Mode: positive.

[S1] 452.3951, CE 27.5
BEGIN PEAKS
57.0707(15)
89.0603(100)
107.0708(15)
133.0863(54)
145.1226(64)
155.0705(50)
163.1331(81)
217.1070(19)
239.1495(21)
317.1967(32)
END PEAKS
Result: C24H54NO6+; most likely C24H50O6 as [M+NH4]+. No structure assigned. (p = 0.78) The spectrum may be mixed. tR 3.5 min.
Annotated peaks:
  239.1495 = C10H23O6+
  163.1331 = C8H19O3+
  155.0705 = C8H11O3+
  145.1226 = C8H17O2+
  107.0708 = C4H11O3+
  57.0707 = C4H9+
Candidates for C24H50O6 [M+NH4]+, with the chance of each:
  0.19 CCCCCCCCCCCCCCOCCOCCOCCOCCOCCO
  0.09 CCCCCCCCCCOCCOCCOCCOCCOCCOCCCC
  0.72 not listed

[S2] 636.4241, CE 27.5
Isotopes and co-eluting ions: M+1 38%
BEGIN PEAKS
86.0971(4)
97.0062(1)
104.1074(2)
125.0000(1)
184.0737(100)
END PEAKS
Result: C32H63NO9P+; most likely C32H62NO9P as [M+H]+. No structure assigned. (p = 0.85). tR 3.5 min.
Annotated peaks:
  184.0737 = C5H15NO4P+

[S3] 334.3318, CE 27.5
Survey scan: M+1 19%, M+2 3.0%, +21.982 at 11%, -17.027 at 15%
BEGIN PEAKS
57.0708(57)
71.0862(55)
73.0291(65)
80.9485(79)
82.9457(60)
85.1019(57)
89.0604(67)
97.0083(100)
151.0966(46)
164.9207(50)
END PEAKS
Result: Tentative composition C19H44NO3+. A better scan would help confirm this. Some main peaks are unassigned, so the spectrum may be mixed. tR 3.6 min.

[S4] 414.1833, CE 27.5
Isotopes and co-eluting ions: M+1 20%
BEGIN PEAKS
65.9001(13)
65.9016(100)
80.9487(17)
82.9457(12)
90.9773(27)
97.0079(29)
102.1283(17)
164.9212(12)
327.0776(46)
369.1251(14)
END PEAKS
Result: Losses from the precursor: C2H7N to 369.1251. Low-mass fragments fit 102.1283 C6H16N+. tR 3.6 min.

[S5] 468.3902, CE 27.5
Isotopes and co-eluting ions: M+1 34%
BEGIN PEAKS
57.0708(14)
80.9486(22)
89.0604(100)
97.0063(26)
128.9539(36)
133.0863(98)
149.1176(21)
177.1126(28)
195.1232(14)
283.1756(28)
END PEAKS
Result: C24H54NO7+; most likely C24H50O7 as [M+NH4]+. No structure assigned. (p = 0.78). tR 3.6 min.
Annotated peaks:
  283.1756 = C12H27O7+
  195.1232 = C8H19O5+
  149.1176 = C7H17O3+
  57.0708 = C4H9+
Candidates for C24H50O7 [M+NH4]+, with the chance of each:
  0.19 Hexaethylene glycol monododecyl ether, CCCCCCCCCCCCOCCOCCOCCOCCOCCOCCO
  0.81 not listed

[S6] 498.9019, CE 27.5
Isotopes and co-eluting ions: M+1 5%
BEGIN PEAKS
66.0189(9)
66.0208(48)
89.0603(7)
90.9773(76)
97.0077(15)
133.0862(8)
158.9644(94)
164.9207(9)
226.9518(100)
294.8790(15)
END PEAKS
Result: Likely inorganic or metal-containing ion. (p = 0.80). tR 3.6 min.

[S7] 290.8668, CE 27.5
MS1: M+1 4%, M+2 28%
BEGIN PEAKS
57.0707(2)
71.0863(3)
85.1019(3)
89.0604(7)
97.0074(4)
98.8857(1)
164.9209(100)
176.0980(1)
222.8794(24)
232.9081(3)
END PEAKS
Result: Likely inorganic or metal-containing ion. (p = 0.80). tR 3.6 min.

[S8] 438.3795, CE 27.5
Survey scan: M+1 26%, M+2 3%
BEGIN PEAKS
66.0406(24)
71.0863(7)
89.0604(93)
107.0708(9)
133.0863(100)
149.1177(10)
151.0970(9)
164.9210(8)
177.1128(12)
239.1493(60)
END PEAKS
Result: C23H52NO6+; most likely C23H48O6 as [M+NH4]+. No structure assigned. Likely class: Organooxygen compounds. (p = 0.84). tR 3.6 min.
Annotated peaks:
  239.1493 = C10H23O6+
  151.0970 = C6H15O4+
  149.1177 = C7H17O3+
  107.0708 = C4H11O3+
  71.0863 = C5H11+
Candidates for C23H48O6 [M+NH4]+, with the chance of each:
  0.15 2-[2-[2-[2-(2-tridecoxyethoxy)ethoxy]ethoxy]ethoxy]ethanol, CCCCCCCCCCCCCOCCOCCOCCOCCOCCO
  0.08 CCCCCCCCCCCC(C)OCCOCCOCCOCCOCCO (in silico)
  0.77 not listed

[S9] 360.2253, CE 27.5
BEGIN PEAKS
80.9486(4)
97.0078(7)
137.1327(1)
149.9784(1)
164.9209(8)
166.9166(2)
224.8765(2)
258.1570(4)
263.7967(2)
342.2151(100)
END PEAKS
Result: The ion is C22H31O4+. What was isolated is the M+1 isotope of that ion. tR 3.6 min.

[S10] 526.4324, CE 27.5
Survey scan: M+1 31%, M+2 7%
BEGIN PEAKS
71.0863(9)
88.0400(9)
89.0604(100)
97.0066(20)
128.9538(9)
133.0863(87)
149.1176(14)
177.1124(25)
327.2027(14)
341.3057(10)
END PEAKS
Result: C27H60NO8+; most likely C27H56O8 as [M+NH4]+. No structure assigned. (p = 0.89). tR 3.6 min.
Annotated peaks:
  327.2027 = C14H31O8+
  149.1176 = C7H17O3+
  71.0863 = C5H11+
Candidates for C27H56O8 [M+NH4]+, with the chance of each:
  0.27 CCCCCCCCCCCCCOCCOCCOCCOCCOCCOCCOCCO
  0.07 CC(C)CCCCCCCCCCOCCOCCOCCOCCOCCOCCOCCO
  0.04 CCCCCCCCCCCC(C)OCCOCCOCCOCCOCCOCCOCCO (in silico)
  0.62 not listed

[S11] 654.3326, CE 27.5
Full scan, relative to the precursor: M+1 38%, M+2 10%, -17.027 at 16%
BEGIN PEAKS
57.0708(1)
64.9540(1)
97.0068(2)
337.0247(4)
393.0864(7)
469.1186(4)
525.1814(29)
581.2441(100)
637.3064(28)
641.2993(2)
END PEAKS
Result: Tentative composition C33H54NO8P2+. (p = 0.58). tR 3.6 min.
Annotated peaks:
  637.3064 = C33H51O8P2+ (NH3 lost)
  581.2441 = C29H43O8P2+ (C4H11N lost)
  525.1814 = C25H35O8P2+
  469.1186 = C21H27O8P2+
  393.0864 = C15H23O8P2+
  337.0247 = C11H15O8P2+
Candidates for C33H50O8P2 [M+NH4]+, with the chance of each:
  0.33 CC(C)(C)c1ccc(OP2(=O)OCC3(CO2)COP(=O)(Oc2ccc(C(C)(C)C)cc2C(C)(C)C)OC3)c(C(C)(C)C)c1
  0.67 not listed

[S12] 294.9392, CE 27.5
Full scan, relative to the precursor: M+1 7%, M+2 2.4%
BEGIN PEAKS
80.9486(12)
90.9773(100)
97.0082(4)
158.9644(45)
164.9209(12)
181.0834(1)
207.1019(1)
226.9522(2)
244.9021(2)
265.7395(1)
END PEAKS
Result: Likely inorganic or metal-containing ion. (p = 0.80). tR 3.6 min.

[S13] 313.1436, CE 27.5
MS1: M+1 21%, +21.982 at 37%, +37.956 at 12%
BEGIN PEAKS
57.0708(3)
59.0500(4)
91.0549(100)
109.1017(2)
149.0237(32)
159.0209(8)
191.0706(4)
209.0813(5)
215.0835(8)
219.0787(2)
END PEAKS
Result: Likely Benzyl butyl phthalate, CCCCOC(=O)c1ccccc1C(=O)OCc1ccccc1 or a close isomer (C19H20O4, [M+H]+). (p = 0.83). tR 3.6 min.
Annotated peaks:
  209.0813 = C11H13O4+
  191.0706 = C11H11O3+
  149.0237 = C8H5O3+
  91.0549 = C7H7+
  59.0500 = C3H7O+
Candidates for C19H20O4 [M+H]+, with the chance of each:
  0.83 Benzyl butyl phthalate, CCCCOC(=O)c1ccccc1C(=O)OCc1ccccc1
  0.17 not listed

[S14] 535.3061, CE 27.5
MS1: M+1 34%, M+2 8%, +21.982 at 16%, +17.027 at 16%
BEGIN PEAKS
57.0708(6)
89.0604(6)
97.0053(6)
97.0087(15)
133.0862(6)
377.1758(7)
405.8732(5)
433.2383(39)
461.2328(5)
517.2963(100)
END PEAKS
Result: Losses from the precursor: H2O to 517.2963. Low-mass fragments fit 133.0862 C6H13O3+, 89.0604 C4H9O2+. tR 3.7 min.

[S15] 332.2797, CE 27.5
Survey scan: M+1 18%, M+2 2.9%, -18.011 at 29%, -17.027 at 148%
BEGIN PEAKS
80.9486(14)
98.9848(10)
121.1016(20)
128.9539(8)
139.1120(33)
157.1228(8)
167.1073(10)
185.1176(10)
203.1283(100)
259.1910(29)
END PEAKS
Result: [M+NH4]+ of C18H34O4; best candidate, uncertain: Dibutyl sebacate, CCCCOC(=O)CCCCCCCCC(=O)OCCCC. Likely class: Fatty Acyls. (p = 0.62). tR 3.7 min.
Annotated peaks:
  259.1910 = C14H27O4+ (C4H11N lost)
  203.1283 = C10H19O4+
  167.1073 = C10H15O2+
  157.1228 = C9H17O2+
  139.1120 = C9H15O+
  121.1016 = C9H13+
Candidates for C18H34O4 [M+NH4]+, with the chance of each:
  0.62 Dibutyl sebacate, CCCCOC(=O)CCCCCCCCC(=O)OCCCC
  0.04 10-octoxy-10-oxodecanoic acid, CCCCCCCCOC(=O)CCCCCCCCC(=O)O
  0.04 1-O-butyl 10-O-(2-methylpropyl) decanedioate, CCCCOC(=O)CCCCCCCCC(=O)OCC(C)C
  0.03 bis(2-methylpropyl) decanedioate, CC(C)COC(=O)CCCCCCCCC(=O)OCC(C)C
  0.03 ditert-butyl decanedioate, CC(C)(C)OC(=O)CCCCCCCCC(=O)OC(C)(C)C
  0.24 not listed

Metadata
Sample origin: Homo sapiens
Mass spectrometer: Thermo Q Exactive Orbitrap
Treatment: adipogenic differentiation cocktail
Material: Adipocyte spheroids
Strain: TERT-hWA
Method: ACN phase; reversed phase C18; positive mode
Extract: ACN phase
Time: day 6
Study: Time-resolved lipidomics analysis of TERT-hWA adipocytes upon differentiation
